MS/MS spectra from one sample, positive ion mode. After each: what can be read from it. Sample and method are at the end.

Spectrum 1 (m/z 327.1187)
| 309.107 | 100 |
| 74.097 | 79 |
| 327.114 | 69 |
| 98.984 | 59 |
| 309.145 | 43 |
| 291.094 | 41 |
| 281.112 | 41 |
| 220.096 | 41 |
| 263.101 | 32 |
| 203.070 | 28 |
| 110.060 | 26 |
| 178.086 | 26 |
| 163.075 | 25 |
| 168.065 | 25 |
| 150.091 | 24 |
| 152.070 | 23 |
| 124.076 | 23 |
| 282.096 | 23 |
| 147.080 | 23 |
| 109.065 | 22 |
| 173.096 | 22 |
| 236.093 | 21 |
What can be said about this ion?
Tentative composition C14H19N2O7+. A better scan would help confirm this. (p = 0.77). It comes off at 1.4 min.
Structure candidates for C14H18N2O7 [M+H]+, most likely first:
  Humilixanthin, O=C(O)C1=CC(=CC=NC(CCCO)C(=O)O)CC(C(=O)O)N1 21%
  other 79%

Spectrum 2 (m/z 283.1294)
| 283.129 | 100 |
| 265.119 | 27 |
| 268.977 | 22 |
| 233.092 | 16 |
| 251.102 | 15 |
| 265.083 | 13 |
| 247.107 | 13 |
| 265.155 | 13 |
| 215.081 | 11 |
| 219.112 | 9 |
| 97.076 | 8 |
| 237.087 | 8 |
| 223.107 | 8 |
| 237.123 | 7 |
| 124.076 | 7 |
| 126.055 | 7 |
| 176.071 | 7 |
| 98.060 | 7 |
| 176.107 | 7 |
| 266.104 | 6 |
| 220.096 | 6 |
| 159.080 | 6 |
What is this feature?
Neutral losses: NH3 to 266.104, H2O to 265.119, CH2O2 to 237.123, C2H6O to 237.087. Tentative composition C13H19N2O5+. (p = 0.59). It comes off at 1.3 min.

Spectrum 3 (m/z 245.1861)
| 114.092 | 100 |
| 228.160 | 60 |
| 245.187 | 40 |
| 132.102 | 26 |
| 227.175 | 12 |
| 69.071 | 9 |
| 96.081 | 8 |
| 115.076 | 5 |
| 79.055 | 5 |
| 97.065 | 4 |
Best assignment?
Neutral losses: NH3 to 228.160, H2O to 227.175. Tentatively N-(6-aminohexanoyl)-6-aminohexanoic acid, NCCCCCC(=O)NCCCCCC(=O)O (C12H24N2O3, [M+H]+). Class: Fatty Acyls. (p = 0.58). It comes off at 1.4 min.
Structure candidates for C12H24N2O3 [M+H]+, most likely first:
  N-(6-aminohexanoyl)-6-aminohexanoic acid, NCCCCCC(=O)NCCCCCC(=O)O 58%
  other 42%

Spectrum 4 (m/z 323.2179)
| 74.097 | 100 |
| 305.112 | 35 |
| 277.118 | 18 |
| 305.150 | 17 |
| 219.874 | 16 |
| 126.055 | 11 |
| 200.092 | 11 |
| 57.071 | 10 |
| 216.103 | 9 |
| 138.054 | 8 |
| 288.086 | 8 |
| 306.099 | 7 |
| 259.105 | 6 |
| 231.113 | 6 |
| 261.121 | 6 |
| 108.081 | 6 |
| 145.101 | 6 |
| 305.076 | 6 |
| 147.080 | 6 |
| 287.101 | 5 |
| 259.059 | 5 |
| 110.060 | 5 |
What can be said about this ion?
Fragments with one fitting formula: 110.060 C6H8NO+, 108.081 C7H10N+, 74.097 C4H12N+. No formula scored well. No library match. It comes off at 1.3 min.

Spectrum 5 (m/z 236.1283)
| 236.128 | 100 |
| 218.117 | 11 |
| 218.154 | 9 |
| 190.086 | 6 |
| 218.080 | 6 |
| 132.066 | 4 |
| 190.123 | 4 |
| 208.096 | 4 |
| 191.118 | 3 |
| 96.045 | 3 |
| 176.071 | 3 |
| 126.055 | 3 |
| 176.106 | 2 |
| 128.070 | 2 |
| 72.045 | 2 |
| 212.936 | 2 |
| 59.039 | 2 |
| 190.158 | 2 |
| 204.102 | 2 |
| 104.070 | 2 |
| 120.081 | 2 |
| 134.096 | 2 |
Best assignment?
Neutral losses: CH4O to 204.102, CH2O2 to 190.123, C2H6O to 190.086, C2H4O2 to 176.106. Ion formula C13H18NO3+; adduct and structure open. It comes off at 1.3 min.

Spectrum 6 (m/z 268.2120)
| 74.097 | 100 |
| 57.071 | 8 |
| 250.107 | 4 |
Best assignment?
Tentative composition C12H30NO5+. (p = 0.58). It comes off at 1.3 min.

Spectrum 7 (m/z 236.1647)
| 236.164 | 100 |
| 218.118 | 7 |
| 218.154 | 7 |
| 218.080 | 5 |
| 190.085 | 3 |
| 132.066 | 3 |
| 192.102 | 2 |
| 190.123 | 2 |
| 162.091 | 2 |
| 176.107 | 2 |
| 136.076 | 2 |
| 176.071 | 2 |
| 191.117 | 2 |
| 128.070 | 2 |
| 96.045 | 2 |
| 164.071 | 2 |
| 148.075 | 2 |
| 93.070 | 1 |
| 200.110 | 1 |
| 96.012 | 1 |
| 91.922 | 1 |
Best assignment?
Neutral losses: H2O to 218.154, C2H6O to 190.123. Tentative composition C14H22NO2+. It comes off at 1.3 min.

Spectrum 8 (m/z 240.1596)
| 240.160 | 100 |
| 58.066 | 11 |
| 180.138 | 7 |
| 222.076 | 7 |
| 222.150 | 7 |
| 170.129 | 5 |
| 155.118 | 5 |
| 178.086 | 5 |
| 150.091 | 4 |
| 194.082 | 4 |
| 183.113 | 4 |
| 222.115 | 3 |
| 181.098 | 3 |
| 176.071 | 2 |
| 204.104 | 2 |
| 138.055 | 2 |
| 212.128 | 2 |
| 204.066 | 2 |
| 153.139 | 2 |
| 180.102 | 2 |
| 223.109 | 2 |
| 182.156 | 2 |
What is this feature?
Neutral losses: H2O to 222.150, C2H4 to 212.128, C2H4O2 to 180.138. C13H22NO3+; most likely C13H21NO3 as [M+H]+. No structure assigned. It comes off at 1.3 min.

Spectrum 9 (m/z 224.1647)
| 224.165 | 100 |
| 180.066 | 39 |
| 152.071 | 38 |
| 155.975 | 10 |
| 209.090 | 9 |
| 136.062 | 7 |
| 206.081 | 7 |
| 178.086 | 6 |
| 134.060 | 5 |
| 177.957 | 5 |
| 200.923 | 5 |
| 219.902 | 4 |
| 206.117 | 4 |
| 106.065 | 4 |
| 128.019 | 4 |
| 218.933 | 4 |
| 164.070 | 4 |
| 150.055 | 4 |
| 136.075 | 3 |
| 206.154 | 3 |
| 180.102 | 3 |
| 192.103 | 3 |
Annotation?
Tentative composition C13H22NO2+. It comes off at 1.3 min.

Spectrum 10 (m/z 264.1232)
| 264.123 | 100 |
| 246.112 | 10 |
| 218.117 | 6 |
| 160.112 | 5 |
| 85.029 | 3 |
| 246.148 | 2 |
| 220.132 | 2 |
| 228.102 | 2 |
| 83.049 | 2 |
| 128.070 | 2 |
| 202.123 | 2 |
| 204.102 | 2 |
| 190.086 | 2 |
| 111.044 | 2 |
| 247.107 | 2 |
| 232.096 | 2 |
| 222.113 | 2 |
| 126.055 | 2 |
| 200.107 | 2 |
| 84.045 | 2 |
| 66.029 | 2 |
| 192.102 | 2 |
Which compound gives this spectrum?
Neutral losses: H2O to 246.112, 2 H2O to 228.102, C2H2O to 222.113, C2H4O2 to 204.102. C14H18NO4+; most likely C14H17NO4 as [M+H]+. No structure assigned. (p = 0.74). It comes off at 1.3 min.

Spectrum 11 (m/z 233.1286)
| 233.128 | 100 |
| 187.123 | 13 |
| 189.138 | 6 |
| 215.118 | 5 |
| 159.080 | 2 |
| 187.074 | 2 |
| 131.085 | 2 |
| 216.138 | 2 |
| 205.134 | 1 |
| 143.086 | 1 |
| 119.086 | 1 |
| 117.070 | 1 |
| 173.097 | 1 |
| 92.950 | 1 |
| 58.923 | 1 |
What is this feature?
Neutral losses: H2O to 215.118, CO2 to 189.138, CH2O2 to 187.123. C13H17N2O2+; most likely C13H16N2O2 as [M+H]+. No structure assigned. (p = 0.74). It comes off at 1.5 min.
Structure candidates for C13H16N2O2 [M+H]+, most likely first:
  Pirmagrel, O=C(O)CCCCCc1cccc2cncn12 14%
  other 86%

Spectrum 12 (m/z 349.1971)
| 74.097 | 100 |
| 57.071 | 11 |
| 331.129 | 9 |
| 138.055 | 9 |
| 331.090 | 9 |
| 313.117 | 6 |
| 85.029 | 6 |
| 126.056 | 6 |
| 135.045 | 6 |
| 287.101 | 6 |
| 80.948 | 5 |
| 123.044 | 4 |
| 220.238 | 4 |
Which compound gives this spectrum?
Fragments with one fitting formula: 138.055 C7H8NO2+, 126.056 C6H8NO2+, 85.029 C4H5O2+, 74.097 C4H12N+, 57.071 C4H9+. Candidate ion formulas, none certain: C15H29N2O7+, score 0.68. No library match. It comes off at 1.2 min.

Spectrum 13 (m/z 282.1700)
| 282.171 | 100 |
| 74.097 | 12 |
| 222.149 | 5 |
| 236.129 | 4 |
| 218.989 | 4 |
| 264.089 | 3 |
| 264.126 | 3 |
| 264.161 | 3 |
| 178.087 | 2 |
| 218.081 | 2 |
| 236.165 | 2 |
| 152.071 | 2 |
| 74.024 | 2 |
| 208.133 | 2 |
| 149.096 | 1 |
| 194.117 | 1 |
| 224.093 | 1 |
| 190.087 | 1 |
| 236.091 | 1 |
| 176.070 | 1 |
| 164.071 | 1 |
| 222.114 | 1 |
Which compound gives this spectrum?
Neutral losses: H2O to 264.161, CH2O2 to 236.165, C2H6O to 236.129, C2H4O2 to 222.149. C15H24NO4+; most likely C15H23NO4 as [M+H]+. No structure assigned. (p = 0.78). It comes off at 1.5 min.

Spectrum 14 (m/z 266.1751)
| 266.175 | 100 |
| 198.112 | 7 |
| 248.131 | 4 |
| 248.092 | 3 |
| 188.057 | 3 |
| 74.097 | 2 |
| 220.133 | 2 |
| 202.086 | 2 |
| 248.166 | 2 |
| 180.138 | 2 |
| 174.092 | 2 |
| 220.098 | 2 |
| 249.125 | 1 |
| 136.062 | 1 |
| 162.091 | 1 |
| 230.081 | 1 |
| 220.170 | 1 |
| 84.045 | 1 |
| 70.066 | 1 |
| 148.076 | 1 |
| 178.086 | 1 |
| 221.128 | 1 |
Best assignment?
Neutral losses: H2O to 248.166, CH2O2 to 220.170, C2H6O to 220.133, C5H8 to 198.112. C15H24NO3+; most likely C15H23NO3 as [M+H]+. No structure assigned. (p = 0.71). It comes off at 1.4 min.

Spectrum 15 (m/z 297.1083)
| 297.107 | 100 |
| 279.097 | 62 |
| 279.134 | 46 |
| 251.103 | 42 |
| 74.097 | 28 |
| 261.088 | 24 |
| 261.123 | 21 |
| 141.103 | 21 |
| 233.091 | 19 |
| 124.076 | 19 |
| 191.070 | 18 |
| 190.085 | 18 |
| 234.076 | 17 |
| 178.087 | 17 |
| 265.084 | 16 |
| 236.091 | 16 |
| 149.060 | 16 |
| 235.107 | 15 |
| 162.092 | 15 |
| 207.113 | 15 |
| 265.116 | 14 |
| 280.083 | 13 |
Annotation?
Neutral losses: NH3 to 280.083, CH4O to 265.084, 2 H2O to 261.088, CH2O2 to 251.103. C13H17N2O6+; most likely C13H16N2O6 as [M+H]+. No structure assigned. (p = 0.85). It comes off at 1.3 min.
Structure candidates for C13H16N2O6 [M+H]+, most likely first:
  O=C(O)CCCN=CC=C1C=C(C(=O)O)NC(C(=O)O)C1 7%
  Aspartyltyrosine, NC(CC(=O)O)C(=O)NC(Cc1ccc(O)cc1)C(=O)O 5%
  O=C(O)CCC(N=CC=C1C=C(C(=O)O)NCC1)C(=O)O 4%
  other 84%

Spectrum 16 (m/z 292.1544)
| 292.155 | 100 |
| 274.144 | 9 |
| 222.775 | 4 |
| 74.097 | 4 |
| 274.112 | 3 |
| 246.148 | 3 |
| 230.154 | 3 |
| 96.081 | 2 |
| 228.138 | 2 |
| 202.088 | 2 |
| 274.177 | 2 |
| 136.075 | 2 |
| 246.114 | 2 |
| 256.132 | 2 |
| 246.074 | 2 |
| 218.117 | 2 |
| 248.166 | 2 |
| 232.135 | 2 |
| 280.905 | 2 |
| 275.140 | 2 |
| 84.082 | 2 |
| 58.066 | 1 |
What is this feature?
Neutral losses: H2O to 274.144, CO2 to 248.166, CH2O2 to 246.148, C2H6O to 246.114. Ion formula C16H22NO4+; adduct and structure open. It comes off at 1.4 min.

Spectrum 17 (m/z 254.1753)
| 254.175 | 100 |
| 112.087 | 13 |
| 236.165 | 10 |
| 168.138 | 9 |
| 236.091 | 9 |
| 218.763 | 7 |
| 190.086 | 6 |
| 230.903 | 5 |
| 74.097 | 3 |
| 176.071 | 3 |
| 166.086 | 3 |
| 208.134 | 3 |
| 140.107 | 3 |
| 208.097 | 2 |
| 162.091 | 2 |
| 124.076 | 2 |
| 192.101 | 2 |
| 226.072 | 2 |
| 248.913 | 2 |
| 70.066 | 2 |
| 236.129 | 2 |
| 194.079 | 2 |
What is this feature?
Neutral losses: H2O to 236.165, C2H6O to 208.134. C14H24NO3+; most likely C14H23NO3 as [M+H]+. No structure assigned. It comes off at 1.3 min.

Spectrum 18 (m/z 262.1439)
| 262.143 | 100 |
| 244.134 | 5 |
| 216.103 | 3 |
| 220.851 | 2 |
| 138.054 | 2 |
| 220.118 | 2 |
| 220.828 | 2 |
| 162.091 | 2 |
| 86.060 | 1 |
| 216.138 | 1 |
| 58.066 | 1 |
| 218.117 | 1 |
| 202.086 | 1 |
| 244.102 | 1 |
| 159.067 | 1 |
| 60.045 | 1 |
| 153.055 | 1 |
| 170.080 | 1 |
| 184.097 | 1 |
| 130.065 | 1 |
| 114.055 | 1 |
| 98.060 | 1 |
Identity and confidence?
Neutral losses: H2O to 244.134, C2H6O to 216.103, C6H6 to 184.097. C15H20NO3+; most likely C15H19NO3 as [M+H]+. No structure assigned. (p = 0.74). It comes off at 1.5 min.

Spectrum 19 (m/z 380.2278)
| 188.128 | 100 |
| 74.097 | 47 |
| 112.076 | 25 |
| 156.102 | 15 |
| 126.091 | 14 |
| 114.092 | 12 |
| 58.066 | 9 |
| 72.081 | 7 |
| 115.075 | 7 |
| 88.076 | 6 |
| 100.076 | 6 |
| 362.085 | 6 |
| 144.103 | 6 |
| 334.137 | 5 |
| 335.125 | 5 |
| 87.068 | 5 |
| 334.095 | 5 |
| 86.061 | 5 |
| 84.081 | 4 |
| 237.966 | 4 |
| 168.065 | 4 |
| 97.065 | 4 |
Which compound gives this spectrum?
Fragments with one fitting formula: 156.102 C8H14NO2+, 126.091 C7H12NO+, 114.092 C6H12NO+, 112.076 C6H10NO+, 74.097 C4H12N+. Candidate ion formulas, none certain: C17H34NO8+, score 0.80. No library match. It comes off at 1.4 min.

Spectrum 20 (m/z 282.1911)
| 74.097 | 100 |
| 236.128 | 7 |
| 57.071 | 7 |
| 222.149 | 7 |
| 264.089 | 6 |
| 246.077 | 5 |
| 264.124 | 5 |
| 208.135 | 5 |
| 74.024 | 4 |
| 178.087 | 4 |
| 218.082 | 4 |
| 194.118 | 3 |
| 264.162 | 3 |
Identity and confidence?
Tentative composition C12H28NO6+. The call may need more than this one scan. (p = 0.73). It comes off at 1.4 min.

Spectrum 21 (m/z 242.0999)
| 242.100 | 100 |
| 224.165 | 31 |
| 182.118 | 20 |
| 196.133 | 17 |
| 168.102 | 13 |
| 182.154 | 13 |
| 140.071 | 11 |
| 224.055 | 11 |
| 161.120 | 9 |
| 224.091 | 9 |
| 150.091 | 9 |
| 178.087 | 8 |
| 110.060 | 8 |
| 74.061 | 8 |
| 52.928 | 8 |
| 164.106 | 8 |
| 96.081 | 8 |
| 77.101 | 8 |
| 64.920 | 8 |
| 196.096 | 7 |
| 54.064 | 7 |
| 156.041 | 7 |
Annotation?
Neutral losses: H2O to 224.091, CH2O2 to 196.096. Ion formula C9H17NNaO5+; adduct and structure open. This ion alone may not settle the call. It comes off at 1.4 min.

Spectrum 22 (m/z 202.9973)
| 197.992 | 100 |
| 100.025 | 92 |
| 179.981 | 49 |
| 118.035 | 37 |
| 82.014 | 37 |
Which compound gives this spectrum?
Likely magnesium adduct ion: MgC4H7N2O4S+. (p = 0.50). It comes off at 1.2 min.

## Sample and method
Source given for the study: environmental samples
Acquired on: Q Exactive
Preparation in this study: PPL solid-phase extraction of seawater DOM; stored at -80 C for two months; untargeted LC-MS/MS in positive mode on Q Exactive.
Method: LC-MS/MS positive mode, Q Exactive
Material: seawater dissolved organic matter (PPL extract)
Setting: CTD cast seawater
Dataset: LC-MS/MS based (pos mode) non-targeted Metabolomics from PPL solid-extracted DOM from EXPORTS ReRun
Keywords: dom, EXPORTS, Marine Metabolomics
